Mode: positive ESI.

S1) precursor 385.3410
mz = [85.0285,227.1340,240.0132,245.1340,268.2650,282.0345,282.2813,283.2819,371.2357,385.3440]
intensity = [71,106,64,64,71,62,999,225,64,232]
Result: Ion formula probably C22H45N2O3+. Estimated probability 0.52. RT 5.5 min.
Assigned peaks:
m/z 85.0285 C4H5O2+
m/z 268.2650 C17H34NO+
m/z 282.2813 C18H36NO+
m/z 385.3440 precursor

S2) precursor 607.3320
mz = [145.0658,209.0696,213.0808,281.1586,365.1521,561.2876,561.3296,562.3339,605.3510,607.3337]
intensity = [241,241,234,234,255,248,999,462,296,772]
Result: Mass differences fit CH2O2 to 561.3296, C2H6O to 561.2876. No formula scored well. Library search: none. RT 5.7 min.

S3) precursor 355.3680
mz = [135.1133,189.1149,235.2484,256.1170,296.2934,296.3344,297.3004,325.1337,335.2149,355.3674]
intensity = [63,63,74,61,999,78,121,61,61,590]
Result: Mass differences fit C3H9N to 296.2934. Candidate ion formulas, none certain: C22H47N2O+ 0.17. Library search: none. RT 5.8 min.

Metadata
Sample origin: Homo sapiens
MS platform: maXis
Time: Week 10
Material: skin swab, armpit
Clinical group: healthy
Method: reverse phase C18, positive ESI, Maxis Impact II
Study: Lululemon clothes study
Accession: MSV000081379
